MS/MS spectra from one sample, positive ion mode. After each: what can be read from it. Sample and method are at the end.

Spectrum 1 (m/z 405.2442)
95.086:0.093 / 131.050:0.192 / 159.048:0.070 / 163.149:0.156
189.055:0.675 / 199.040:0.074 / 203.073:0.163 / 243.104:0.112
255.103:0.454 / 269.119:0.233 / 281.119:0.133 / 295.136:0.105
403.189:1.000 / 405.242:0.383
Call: Fragments with one fitting formula: 163.149 C12H19+, 95.086 C7H11+. Formula: undetermined. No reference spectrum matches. Observed at 590 s.

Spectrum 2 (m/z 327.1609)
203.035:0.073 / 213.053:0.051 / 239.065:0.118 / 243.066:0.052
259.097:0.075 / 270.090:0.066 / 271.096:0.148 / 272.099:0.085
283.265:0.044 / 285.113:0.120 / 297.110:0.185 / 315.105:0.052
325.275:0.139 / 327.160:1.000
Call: Tentative composition C20H23O4+. Observed at 577 s.

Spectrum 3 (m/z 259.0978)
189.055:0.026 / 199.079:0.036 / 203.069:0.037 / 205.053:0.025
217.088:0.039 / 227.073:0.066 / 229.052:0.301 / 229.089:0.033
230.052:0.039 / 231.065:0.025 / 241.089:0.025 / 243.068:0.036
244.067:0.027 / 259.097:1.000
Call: C15H15O4+; most likely C15H14O4 as [M+H]+. No structure assigned. Observed at 584 s.

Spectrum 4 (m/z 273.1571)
82.073:0.095 / 93.068:0.241 / 106.065:0.171 "C7H8N+" / 119.083:0.078
134.060:1.000 "C8H8NO+" / 147.117:0.087 "C11H15+" / 166.050:0.143 / 170.080:0.087
187.072:0.092 "C10H12NaO2+ loss of C4H10N2" / 192.086:0.132 / 203.067:0.104 / 218.119:0.165
237.217:0.078 / 273.156:0.219 "C14H22N2NaO2+ precursor"
Call: Tentative composition C14H22N2NaO2+. Observed at 580 s.

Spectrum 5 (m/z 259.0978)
75.044:0.019 "C3H7O2+" / 161.059:0.020 "C10H9O2+ loss of C5H6O2" / 201.058:0.048 / 202.031:0.020
205.051:0.023 "C11H9O4+ loss of C4H6" / 217.048:0.028 "C12H9O4+ loss of C3H6" / 227.071:0.108 "C14H11O3+ loss of CH4O" / 228.075:0.025
229.050:0.145 "C13H9O4+ loss of C2H6" / 229.091:0.025 / 234.940:0.038 / 243.064:0.048 "C14H11O4+ loss of CH4"
257.246:0.065 / 259.098:1.000 "C15H15O4+ precursor"
Call: Tentatively Xanthoxyletin, COc1c2c(cc3oc(=O)ccc13)OC(C)(C)C=C2 or a related isomer (C15H14O4, [M+H]+). Observed at 603 s.
Candidates for C15H14O4 [M+H]+, with the chance of each: 0.34 Xanthoxyletin, COc1c2c(cc3oc(=O)ccc13)OC(C)(C)C=C2 | 0.07 Luvangetin, COc1c2c(cc3ccc(=O)oc13)C=CC(C)(C)O2 | 0.05 Alloxanthoxyletin, COc1cc2oc(=O)ccc2c2c1C=CC(C)(C)O2 | 0.54 something else

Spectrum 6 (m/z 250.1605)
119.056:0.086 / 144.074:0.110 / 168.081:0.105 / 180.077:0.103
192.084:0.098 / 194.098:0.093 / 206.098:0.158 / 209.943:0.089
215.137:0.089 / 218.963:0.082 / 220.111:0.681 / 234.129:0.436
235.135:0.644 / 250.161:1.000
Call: Neutral losses: C4H8 to 194.098. Candidate ion formulas, none certain: C18H20N+, score 0.70. If right, neutral C18H19N, [M+H]+. If C18H20N+: fragment formulas: 234.129 C17H16N+, 220.111 C16H14N+, 168.081 C12H10N+. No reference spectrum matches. Observed at 578 s.

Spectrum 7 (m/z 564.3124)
183.108:0.139 / 184.111:0.123 "C13H14N+" / 194.096:0.094 "C14H12N+" / 245.085:0.133
257.080:0.161 "C15H13O4+" / 258.092:0.098 "C18H12NO+" / 271.098:0.131 / 287.128:0.113 "C17H19O4+"
297.116:0.112 / 312.136:0.148 "C22H18NO+" / 313.145:1.000 / 314.147:0.246
331.222:0.094 / 564.312:0.763 "C37H42NO4+ precursor"
Call: Tentative composition C37H42NO4+. Observed at 604 s.

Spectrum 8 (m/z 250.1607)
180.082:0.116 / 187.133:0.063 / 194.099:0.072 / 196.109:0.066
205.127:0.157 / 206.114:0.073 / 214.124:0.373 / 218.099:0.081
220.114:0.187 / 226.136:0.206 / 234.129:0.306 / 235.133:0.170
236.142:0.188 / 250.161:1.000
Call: Tentative composition C18H20N+. A better scan would help confirm this. Observed at 581 s.

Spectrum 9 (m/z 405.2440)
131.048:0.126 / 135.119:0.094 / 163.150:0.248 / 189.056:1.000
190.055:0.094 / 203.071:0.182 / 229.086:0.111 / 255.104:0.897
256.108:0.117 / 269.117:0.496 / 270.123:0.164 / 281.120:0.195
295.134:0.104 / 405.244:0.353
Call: Formula: undetermined. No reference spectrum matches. Observed at 596 s.

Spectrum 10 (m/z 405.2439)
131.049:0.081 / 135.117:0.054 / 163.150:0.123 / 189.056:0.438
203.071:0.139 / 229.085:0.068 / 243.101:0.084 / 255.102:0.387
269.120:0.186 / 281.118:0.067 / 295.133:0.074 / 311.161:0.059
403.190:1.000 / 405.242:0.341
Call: Fragments with one fitting formula: 135.117 C10H15+. Formula: undetermined. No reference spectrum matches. Observed at 589 s.

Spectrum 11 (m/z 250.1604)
177.072:0.077 / 179.088:0.056 / 182.103:0.080 / 183.975:0.067
194.097:0.071 "C14H12N+ loss of C4H8" / 196.116:0.058 / 204.083:0.108 / 214.147:0.071
220.117:0.236 / 221.124:0.065 / 234.129:0.585 "C17H16N+ loss of CH4" / 235.136:0.358
241.171:0.052 / 250.160:1.000 "C18H20N+ precursor"
Call: C18H20N+; most likely C18H19N as [M+H]+. No structure assigned. Observed at 580 s.
Candidates for C18H19N [M+H]+, with the chance of each: 0.14 2,2,4-trimethyl-6-phenyl-1H-quinoline, CC1=CC(C)(C)Nc2ccc(-c3ccccc3)cc21 | 0.86 something else

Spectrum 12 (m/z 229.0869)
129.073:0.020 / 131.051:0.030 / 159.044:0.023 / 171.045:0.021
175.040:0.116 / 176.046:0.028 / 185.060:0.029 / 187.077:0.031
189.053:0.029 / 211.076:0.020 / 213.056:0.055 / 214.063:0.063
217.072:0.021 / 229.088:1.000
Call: Ion formula C14H13O3+; adduct and structure open. A better scan would help confirm this. Observed at 594 s.

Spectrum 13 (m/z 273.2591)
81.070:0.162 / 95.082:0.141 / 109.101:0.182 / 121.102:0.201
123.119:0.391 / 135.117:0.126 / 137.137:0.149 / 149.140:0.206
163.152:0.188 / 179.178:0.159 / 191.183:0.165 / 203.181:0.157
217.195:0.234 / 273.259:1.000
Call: Tentative composition C20H33+. Observed at 587 s.

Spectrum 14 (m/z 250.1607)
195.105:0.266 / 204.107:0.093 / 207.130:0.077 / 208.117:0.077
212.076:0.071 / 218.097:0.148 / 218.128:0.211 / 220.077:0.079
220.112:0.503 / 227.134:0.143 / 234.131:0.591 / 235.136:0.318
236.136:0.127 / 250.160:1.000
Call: Ion formula C18H20N+; adduct and structure open. A better scan would help confirm this. Observed at 572 s.

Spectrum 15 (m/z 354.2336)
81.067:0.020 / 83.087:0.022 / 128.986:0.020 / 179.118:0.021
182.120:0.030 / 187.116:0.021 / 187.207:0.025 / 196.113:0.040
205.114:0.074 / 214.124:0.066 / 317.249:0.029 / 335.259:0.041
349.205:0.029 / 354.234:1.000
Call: Formula: undetermined. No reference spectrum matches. Observed at 583 s.

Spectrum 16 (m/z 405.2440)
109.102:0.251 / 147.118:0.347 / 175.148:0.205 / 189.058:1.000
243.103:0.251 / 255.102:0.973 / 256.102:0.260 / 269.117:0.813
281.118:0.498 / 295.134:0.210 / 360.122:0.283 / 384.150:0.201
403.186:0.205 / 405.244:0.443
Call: Fragments with one fitting formula: 109.102 C8H13+. Formula: undetermined. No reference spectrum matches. Observed at 599 s.

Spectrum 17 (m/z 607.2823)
250.156:0.050 / 252.181:0.110 "C11H26NO5+" / 310.108:0.361 "C18H16NO4+" / 311.111:0.046
338.067:0.078 "C18H12NO6+" / 338.103:0.823 "C19H16NO5+" / 339.108:0.169 / 340.119:0.094 "C19H18NO5+"
587.259:0.123 / 588.264:0.042 / 589.271:0.323 "C37H37N2O5+ loss of H2O" / 590.269:0.104
605.268:0.505 / 607.280:1.000 "C37H39N2O6+ precursor"
Call: Tentative composition C37H39N2O6+. Observed at 587 s.

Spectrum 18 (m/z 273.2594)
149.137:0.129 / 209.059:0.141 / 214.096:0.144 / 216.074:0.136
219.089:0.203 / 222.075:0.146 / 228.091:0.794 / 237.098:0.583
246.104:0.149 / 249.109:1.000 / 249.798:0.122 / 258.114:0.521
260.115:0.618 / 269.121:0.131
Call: Ion formula C20H33+; adduct and structure open. A better scan would help confirm this. Some main peaks are unassigned, so the spectrum may be mixed. Observed at 591 s.

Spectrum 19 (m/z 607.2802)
252.176:0.160 "C18H22N+" / 310.072:0.103 "C17H12NO5+" / 310.108:0.494 "C18H16NO4+" / 311.109:0.076 "C22H15O2+"
324.089:0.061 / 338.104:0.958 "C19H16NO5+" / 339.107:0.156 / 340.118:0.117 "C19H18NO5+"
587.257:0.092 / 589.270:0.381 "C37H37N2O5+ loss of H2O" / 590.274:0.122 / 591.278:0.053
605.267:0.238 / 607.281:1.000 "C37H39N2O6+ precursor"
Call: Tentative composition C37H39N2O6+. Observed at 586 s.

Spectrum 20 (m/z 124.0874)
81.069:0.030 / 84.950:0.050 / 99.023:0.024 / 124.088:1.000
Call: Tentative composition C6H10N3+. Observed at 568 s.

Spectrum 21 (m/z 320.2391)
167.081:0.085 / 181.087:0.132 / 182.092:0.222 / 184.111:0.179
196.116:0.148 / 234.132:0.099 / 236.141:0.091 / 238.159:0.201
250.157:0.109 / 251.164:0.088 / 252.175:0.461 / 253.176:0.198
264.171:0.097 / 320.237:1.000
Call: Tentative composition C23H30N+. A better scan would help confirm this. Observed at 588 s.

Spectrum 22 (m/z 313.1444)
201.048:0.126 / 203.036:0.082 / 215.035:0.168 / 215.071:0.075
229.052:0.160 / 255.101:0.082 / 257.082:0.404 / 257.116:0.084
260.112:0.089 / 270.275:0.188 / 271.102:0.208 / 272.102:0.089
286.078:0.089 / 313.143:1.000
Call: C19H21O4+; most likely C19H20O4 as [M+H]+. No structure assigned. Observed at 604 s.

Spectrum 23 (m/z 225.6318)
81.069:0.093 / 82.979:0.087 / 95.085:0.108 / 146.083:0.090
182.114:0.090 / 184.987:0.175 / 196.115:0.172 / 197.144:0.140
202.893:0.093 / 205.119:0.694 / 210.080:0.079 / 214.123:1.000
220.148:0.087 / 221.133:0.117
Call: Formula: undetermined. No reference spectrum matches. Observed at 585 s.

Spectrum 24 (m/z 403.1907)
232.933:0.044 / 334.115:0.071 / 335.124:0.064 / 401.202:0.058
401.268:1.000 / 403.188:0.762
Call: Tentative composition C24H28NaO4+. A better scan would help confirm this. Some main peaks are unassigned, so the spectrum may be mixed. Observed at 571 s.

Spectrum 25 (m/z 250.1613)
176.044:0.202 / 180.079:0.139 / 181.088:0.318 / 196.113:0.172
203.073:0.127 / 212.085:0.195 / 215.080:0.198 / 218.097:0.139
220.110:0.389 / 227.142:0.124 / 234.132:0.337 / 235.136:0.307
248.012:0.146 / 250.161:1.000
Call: Ion formula C18H20N+; adduct and structure open. A better scan would help confirm this. Observed at 569 s.

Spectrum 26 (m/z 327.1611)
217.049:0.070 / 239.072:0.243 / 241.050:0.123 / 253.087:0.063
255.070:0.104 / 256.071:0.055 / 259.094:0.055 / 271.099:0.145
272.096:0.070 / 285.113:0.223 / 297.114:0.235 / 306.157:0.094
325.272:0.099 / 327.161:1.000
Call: Tentative composition C20H23O4+. Observed at 580 s.

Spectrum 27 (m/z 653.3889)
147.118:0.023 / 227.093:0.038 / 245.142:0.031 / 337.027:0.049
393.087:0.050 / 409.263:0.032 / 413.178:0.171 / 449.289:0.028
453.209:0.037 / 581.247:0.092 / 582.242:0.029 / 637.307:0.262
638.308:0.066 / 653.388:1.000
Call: Ion formula C33H58NaO11+; adduct and structure open. A better scan would help confirm this. Observed at 600 s.

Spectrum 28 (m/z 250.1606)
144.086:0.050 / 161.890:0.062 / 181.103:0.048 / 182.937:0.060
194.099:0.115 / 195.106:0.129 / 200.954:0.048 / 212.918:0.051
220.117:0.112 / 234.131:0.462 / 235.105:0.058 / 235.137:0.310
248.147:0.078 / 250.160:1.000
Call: Ion formula C18H20N+; adduct and structure open. A better scan would help confirm this. Observed at 578 s.

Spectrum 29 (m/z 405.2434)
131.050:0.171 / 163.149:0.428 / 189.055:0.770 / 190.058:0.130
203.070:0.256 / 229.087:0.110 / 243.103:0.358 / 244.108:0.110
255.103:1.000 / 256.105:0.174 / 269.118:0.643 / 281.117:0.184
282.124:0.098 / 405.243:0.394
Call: Fragments with one fitting formula: 163.149 C12H19+. Formula: undetermined. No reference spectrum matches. Observed at 598 s.

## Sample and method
Organism: Citrus sinensis
Instrument: maXis 4G
Study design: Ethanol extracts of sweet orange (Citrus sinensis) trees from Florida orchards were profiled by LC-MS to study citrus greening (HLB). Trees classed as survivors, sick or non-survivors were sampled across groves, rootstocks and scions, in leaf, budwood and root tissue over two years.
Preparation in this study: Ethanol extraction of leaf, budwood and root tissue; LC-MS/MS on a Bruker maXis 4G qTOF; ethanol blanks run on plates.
Run details: setting: orchard grove; genotype: rootstock Swingle; health: Survivor; extract: ethanol; material: Roots; strain: Hamlin scion; disease rating: 1
Study: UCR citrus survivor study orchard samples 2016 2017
